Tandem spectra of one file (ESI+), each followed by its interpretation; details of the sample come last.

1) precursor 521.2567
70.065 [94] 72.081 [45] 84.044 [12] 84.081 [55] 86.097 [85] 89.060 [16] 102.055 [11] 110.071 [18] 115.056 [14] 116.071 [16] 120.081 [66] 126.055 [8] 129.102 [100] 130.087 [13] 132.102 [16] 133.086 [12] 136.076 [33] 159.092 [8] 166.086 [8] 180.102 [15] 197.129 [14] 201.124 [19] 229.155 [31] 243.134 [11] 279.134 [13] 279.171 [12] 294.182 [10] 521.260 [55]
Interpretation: By mass alone: 159.092 C10H11N2+, 136.076 C8H10NO+, 133.086 C6H13O3+, 132.102 C6H14NO2+, 130.087 C6H12NO2+, 129.102 C6H13N2O+, 126.055 C6H8NO2+, 120.081 C8H10N+, 116.071 C5H10NO2+, 110.071 C5H8N3+, 102.055 C4H8NO2+, 89.060 C4H9O2+, 86.097 C5H12N+, 84.081 C5H10N+, 84.044 C4H6NO+, 72.081 C4H10N+, 70.065 C4H8N+. Possible markers: 136.076 (tyrosine immonium), 120.081 (phenylalanine immonium), 110.071 (histidine immonium). No confident formula. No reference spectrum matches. Retention time: 2.6 min.

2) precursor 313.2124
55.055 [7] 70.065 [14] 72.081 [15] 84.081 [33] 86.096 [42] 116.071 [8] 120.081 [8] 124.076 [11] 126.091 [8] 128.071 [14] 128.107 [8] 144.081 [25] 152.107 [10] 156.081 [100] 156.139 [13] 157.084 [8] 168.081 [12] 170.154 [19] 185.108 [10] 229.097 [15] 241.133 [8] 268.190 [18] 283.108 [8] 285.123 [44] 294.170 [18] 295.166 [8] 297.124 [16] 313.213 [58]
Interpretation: Mass differences fit CH3NO to 268.190. By mass alone: 170.154 C10H20NO+, 156.139 C9H18NO+, 152.107 C9H14NO+, 128.107 C7H14NO+, 128.071 C6H10NO2+, 126.091 C7H12NO+, 124.076 C7H10NO+, 120.081 C8H10N+, 116.071 C5H10NO2+, 86.096 C5H12N+, 84.081 C5H10N+, 72.081 C4H10N+, 70.065 C4H8N+, 55.055 C4H7+. Possible markers: 86.096 (leucine or isoleucine immonium), 84.081 (lysine or pipecolate immonium). No confident formula. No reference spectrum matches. Retention time: 2.6 min.

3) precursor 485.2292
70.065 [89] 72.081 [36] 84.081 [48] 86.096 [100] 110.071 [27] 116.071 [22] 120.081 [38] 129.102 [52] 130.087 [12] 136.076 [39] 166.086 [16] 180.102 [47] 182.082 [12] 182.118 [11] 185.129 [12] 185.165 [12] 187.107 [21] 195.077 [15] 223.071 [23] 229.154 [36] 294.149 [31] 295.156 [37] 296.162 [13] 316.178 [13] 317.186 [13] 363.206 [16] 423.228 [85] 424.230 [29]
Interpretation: By mass alone: 136.076 C8H10NO+, 130.087 C6H12NO2+, 129.102 C6H13N2O+, 120.081 C8H10N+, 116.071 C5H10NO2+, 110.071 C5H8N3+, 86.096 C5H12N+, 84.081 C5H10N+, 72.081 C4H10N+, 70.065 C4H8N+. Possible markers: 136.076 (tyrosine immonium), 120.081 (phenylalanine immonium), 110.071 (histidine immonium). Candidate ion formulas, none certain: C26H33N2O7+ (91% of fragment height). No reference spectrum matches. Retention time: 2.6 min.

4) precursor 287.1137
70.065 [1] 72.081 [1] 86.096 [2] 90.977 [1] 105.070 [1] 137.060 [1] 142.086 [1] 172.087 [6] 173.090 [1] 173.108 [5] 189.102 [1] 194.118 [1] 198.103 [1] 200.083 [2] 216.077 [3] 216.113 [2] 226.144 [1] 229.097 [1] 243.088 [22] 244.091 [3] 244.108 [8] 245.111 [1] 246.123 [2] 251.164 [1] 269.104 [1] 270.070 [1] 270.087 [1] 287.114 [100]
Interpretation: Likely 10-(2-hydroxyethyl)-7,8-dimethylbenzo[g]pteridine-2,4-dione, Cc1cc2nc3c(=O)[nH]c(=O)nc-3n(CCO)c2cc1C (C14H14N4O3, [M+H]+). Likely class: Pteridines and derivatives. Estimated probability 0.71. Retention time: 2.6 min.
Annotated peaks: 70.065 C4H8N+; 172.087 C10H10N3+; 173.108 C11H13N2+; 189.102 C11H13N2O+ (C3H2N2O2 lost); 198.103 C12H12N3+ (C2H3NO3 lost); 200.083 C11H10N3O+ (C3H5NO2 lost); 216.077 C11H10N3O2+ (C3H5NO lost); 216.113 C12H14N3O+ (C2HNO2 lost); 229.097 C13H13N2O2+ (CH2N2O lost); 243.088 C12H11N4O2+ (C2H4O lost); 244.108 C13H14N3O2+ (HNCO lost); 269.104 C14H13N4O2+ (H2O lost); 270.087 C14H12N3O3+ (NH3 lost); 287.114 C14H15N4O3+ (precursor)
Chance of each structure for C14H14N4O3 [M+H]+: 0.71 10-(2-hydroxyethyl)-7,8-dimethylbenzo[g]pteridine-2,4-dione, Cc1cc2nc3c(=O)[nH]c(=O)nc-3n(CCO)c2cc1C; 0.29 not listed

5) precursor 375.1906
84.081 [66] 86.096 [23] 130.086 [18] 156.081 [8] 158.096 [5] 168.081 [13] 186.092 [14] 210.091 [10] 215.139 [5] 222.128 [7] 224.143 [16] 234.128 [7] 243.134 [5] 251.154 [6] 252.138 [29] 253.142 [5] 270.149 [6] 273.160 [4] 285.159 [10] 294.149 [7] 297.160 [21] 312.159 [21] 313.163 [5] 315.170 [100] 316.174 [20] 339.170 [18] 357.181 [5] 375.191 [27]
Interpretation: Likely formula C20H26N2O5 ([M+H]+, ion C20H27N2O5+). Estimated probability 0.89. Retention time: 2.6 min.
Annotated peaks: 84.081 C5H10N+; 86.096 C5H12N+; 130.086 C6H12NO2+; 156.081 C11H10N+; 158.096 C11H12N+; 168.081 C12H10N+; 186.092 C12H12NO+; 210.091 C14H12NO+; 215.139 C10H19N2O3+; 222.128 C16H16N+; 224.143 C16H18N+; 234.128 C17H16N+; 243.134 C11H19N2O4+; 251.154 C17H19N2+; 252.138 C17H18NO+; 270.149 C17H20NO2+; 273.160 C16H21N2O2+; 285.159 C17H21N2O2+ (C3H6O3 lost); 294.149 C19H20NO2+ (CH7NO3 lost); 297.160 C18H21N2O2+ (C2H6O3 lost); 312.159 C19H22NO3+ (CH5NO2 lost); 315.170 C18H23N2O3+ (C2H4O2 lost); 339.170 C20H23N2O3+ (2 H2O lost); 357.181 C20H25N2O4+ (H2O lost); 375.191 C20H27N2O5+ (precursor)

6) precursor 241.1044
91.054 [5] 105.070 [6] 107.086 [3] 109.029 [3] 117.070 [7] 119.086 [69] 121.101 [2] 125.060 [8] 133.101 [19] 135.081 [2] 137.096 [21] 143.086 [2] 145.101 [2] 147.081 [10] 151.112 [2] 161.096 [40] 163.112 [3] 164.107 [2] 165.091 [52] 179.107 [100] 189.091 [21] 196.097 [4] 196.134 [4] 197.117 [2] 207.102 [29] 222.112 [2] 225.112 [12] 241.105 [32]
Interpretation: By mass alone: 117.070 C9H9+, 105.070 C8H9+, 91.054 C7H7+. No confident formula. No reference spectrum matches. Retention time: 2.7 min.

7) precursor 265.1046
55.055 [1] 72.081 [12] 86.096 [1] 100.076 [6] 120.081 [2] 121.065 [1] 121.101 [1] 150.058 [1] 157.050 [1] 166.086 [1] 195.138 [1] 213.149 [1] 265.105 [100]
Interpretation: By mass alone: 157.050 C7H9O4+, 121.065 C8H9O+, 120.081 C8H10N+, 100.076 C5H10NO+, 72.081 C4H10N+, 55.055 C4H7+. No confident formula. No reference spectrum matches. Retention time: 2.7 min.

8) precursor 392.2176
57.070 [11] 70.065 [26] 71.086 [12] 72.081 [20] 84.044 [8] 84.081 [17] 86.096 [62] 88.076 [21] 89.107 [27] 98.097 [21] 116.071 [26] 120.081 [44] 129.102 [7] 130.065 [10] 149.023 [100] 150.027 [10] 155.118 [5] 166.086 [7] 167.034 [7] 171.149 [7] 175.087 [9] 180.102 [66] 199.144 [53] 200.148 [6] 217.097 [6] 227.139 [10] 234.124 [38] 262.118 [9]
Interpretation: Likely formula C20H29N3O5 ([M+H]+, ion C20H30N3O5+). Estimated probability 0.89. Retention time: 2.7 min.
Annotated peaks: 57.070 C4H9+; 70.065 C4H8N+; 71.086 C5H11+; 72.081 C4H10N+; 84.044 C4H6NO+; 84.081 C5H10N+; 86.096 C5H12N+; 88.076 C4H10NO+; 89.107 C4H13N2+; 98.097 C6H12N+; 116.071 C5H10NO2+; 120.081 C8H10N+; 129.102 C6H13N2O+; 130.065 C9H8N+; 149.023 C8H5O3+; 155.118 C8H15N2O+; 166.086 C9H12NO2+; 167.034 C8H7O4+; 171.149 C9H19N2O+; 175.087 C10H11N2O+; 180.102 C10H14NO2+; 199.144 C10H19N2O2+; 217.097 C12H13N2O2+; 227.139 C11H19N2O3+; 234.124 C12H16N3O2+; 262.118 C13H16N3O3+

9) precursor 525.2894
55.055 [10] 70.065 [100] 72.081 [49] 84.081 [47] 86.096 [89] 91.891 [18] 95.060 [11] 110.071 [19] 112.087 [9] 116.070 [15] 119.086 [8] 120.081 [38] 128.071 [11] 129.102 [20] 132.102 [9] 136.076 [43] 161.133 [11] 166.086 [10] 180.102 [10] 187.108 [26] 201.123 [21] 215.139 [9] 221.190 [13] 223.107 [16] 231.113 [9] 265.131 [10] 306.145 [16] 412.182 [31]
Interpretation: By mass alone: 166.086 C9H12NO2+, 161.133 C12H17+, 136.076 C8H10NO+, 132.102 C6H14NO2+, 129.102 C6H13N2O+, 128.071 C6H10NO2+, 120.081 C8H10N+, 119.086 C9H11+, 116.070 C5H10NO2+, 112.087 C5H10N3+, 110.071 C5H8N3+, 95.060 C5H7N2+, 86.096 C5H12N+, 84.081 C5H10N+, 72.081 C4H10N+, 70.065 C4H8N+, 55.055 C4H7+. Possible markers: 136.076 (tyrosine immonium), 120.081 (phenylalanine immonium), 110.071 (histidine immonium). No confident formula. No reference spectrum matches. Retention time: 2.7 min.

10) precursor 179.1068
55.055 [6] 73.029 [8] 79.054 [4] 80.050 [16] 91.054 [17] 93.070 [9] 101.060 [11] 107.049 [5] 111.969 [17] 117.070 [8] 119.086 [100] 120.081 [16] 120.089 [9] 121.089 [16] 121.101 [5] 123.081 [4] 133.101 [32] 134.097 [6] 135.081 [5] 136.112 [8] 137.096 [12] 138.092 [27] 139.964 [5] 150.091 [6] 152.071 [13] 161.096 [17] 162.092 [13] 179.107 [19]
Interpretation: Mass differences fit H2O to 161.096, C2H2O to 137.096, CH2O2 to 133.101, C2H4O2 to 119.086. Candidate ion formulas, none certain: C11H15O2+ (53% of fragment height). If C11H15O2+: fragments: 161.096 C11H13O+, 137.096 C9H13O+, 135.081 C9H11O+, 133.101 C10H13+, 123.081 C8H11O+, 121.101 C9H13+, 119.086 C9H11+, 117.070 C9H9+, 107.049 C7H7O+, 101.060 C5H9O2+, 93.070 C7H9+, 91.054 C7H7+, 79.054 C6H7+, 73.029 C3H5O2+, 55.055 C4H7+. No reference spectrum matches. Retention time: 2.7 min.

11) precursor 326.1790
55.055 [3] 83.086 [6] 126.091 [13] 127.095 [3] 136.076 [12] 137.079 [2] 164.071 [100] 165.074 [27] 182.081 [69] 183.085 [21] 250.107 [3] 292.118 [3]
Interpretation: By mass alone: 136.076 C8H10NO+, 126.091 C7H12NO+, 83.086 C6H11+. Candidate ion formulas, none certain: C17H28NO3S+ (60% of fragment height). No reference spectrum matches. Retention time: 2.7 min.

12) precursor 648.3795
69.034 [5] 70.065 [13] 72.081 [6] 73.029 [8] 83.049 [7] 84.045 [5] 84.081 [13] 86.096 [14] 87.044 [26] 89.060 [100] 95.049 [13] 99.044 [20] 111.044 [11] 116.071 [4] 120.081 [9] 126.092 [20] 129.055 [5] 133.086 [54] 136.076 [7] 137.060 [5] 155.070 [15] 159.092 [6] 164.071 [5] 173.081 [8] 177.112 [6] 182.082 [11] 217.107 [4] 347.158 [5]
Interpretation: Ion formula probably C28H58NO15+. Estimated probability 0.88. Retention time: 2.7 min.
Annotated peaks: 69.034 C4H5O+; 73.029 C3H5O2+; 83.049 C5H7O+; 87.044 C4H7O2+; 89.060 C4H9O2+; 95.049 C6H7O+; 99.044 C5H7O2+; 111.044 C6H7O2+; 129.055 C6H9O3+; 133.086 C6H13O3+; 137.060 C8H9O2+; 155.070 C8H11O3+; 164.071 C9H10NO2+; 173.081 C8H13O4+; 177.112 C8H17O4+; 182.082 C9H12NO3+; 217.107 C10H17O5+

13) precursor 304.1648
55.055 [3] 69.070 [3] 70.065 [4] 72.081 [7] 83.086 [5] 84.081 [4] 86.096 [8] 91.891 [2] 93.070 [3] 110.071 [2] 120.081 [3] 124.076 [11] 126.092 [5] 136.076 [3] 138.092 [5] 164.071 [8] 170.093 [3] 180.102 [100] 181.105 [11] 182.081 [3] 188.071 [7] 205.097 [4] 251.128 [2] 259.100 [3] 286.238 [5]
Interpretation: Likely formula C16H18N2O3 ([M+NH4]+, ion C16H22N3O3+). Estimated probability 0.75. Retention time: 2.7 min.
Annotated peaks: 70.065 C4H8N+; 72.081 C4H10N+; 83.086 C6H11+; 86.096 C5H12N+; 124.076 C7H10NO+; 126.092 C7H12NO+; 138.092 C8H12NO+; 164.071 C9H10NO2+; 180.102 C10H14NO2+; 188.071 C11H10NO2+; 205.097 C11H13N2O2+ (C5H9NO lost)

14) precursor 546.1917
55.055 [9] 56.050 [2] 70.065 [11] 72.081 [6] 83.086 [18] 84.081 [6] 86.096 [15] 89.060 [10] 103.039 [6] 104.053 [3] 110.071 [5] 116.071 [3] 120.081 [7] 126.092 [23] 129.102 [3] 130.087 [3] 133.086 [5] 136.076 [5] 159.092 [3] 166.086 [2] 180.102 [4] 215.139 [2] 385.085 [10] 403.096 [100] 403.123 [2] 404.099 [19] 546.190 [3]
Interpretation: By mass alone: 126.092 C7H12NO+, 120.081 C8H10N+, 110.071 C5H8N3+, 103.039 C4H7O3+, 89.060 C4H9O2+, 86.096 C5H12N+, 84.081 C5H10N+, 83.086 C6H11+, 72.081 C4H10N+, 70.065 C4H8N+, 55.055 C4H7+. Possible markers: 86.096 (leucine or isoleucine immonium). No confident formula. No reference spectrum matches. Retention time: 2.8 min.

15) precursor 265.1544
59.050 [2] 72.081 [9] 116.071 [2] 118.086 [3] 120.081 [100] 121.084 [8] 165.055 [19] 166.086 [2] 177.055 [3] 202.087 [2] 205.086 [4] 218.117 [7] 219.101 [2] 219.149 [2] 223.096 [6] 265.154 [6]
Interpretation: [M+H]+ of C14H20N2O3; probably Phenylalanylvaline, CC(C)C(NC(=O)C(N)Cc1ccccc1)C(=O)O or a near isomer. Estimated probability 0.72. Retention time: 2.8 min.
Annotated peaks: 72.081 C4H10N+; 120.081 C8H10N+; 165.055 C9H9O3+; 218.117 C13H16NO2+ (CH5NO lost); 265.154 C14H21N2O3+ (precursor)
Chance of each structure for C14H20N2O3 [M+H]+: 0.38 Phenylalanylvaline, CC(C)C(NC(=O)C(N)Cc1ccccc1)C(=O)O; 0.62 not listed

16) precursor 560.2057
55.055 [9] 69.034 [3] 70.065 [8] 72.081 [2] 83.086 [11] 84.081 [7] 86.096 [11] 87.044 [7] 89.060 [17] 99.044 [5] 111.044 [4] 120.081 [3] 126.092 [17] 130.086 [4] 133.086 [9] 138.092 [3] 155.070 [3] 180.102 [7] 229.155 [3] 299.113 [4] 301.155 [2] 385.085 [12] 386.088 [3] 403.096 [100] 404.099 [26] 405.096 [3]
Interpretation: By mass alone: 133.086 C6H13O3+, 126.092 C7H12NO+, 99.044 C5H7O2+, 89.060 C4H9O2+, 87.044 C4H7O2+, 86.096 C5H12N+, 84.081 C5H10N+, 83.086 C6H11+, 70.065 C4H8N+, 55.055 C4H7+. Possible markers: 89.060 (polyethylene glycol unit). Candidate ion formulas, none certain: C21H35N3NaO13+ (97% of fragment height). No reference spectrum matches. Retention time: 2.8 min.

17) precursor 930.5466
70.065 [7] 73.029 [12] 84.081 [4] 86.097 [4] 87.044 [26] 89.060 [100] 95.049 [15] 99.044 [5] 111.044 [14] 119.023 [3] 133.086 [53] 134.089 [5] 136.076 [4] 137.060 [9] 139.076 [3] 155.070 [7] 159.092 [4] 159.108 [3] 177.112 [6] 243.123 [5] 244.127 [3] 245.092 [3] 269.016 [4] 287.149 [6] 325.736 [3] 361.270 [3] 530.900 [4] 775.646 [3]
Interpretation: By mass alone: 155.070 C8H11O3+, 137.060 C8H9O2+, 133.086 C6H13O3+, 111.044 C6H7O2+, 95.049 C6H7O+, 89.060 C4H9O2+, 87.044 C4H7O2+, 73.029 C3H5O2+, 70.065 C4H8N+. Possible markers: 133.086 (polyethylene glycol unit), 89.060 (polyethylene glycol unit). No confident formula. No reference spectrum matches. Retention time: 2.9 min.

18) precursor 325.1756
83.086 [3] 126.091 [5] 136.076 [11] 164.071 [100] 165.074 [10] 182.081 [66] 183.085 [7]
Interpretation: Ion formula probably C16H25N2O5+. This ion alone may not settle the call. Estimated probability 0.77. Retention time: 2.9 min.
Annotated peaks: 126.091 C7H12NO+; 136.076 C8H10NO+; 164.071 C9H10NO2+; 182.081 C9H12NO3+

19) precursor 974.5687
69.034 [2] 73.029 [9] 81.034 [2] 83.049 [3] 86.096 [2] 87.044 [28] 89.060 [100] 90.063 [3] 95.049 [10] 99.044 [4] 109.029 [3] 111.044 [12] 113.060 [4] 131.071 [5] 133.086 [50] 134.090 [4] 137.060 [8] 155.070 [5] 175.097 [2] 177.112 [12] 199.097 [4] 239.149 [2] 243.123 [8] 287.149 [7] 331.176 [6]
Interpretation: By mass alone: 155.070 C8H11O3+, 137.060 C8H9O2+, 133.086 C6H13O3+, 111.044 C6H7O2+, 95.049 C6H7O+, 89.060 C4H9O2+, 87.044 C4H7O2+, 73.029 C3H5O2+. Possible markers: 133.086 (polyethylene glycol unit), 89.060 (polyethylene glycol unit). No confident formula. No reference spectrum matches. Retention time: 2.9 min.

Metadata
Source: Homo sapiens
Mass spectrometer: Q Exactive
Preparation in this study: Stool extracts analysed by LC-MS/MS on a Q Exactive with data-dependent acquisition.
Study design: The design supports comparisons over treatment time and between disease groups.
Sample: material: feces; clinical group: Crohn's disease; time: week 3
Data set: Untargeted Metabolomics Samples UCSD
Keywords: untargeted metabolomics, LCMS
MassIVE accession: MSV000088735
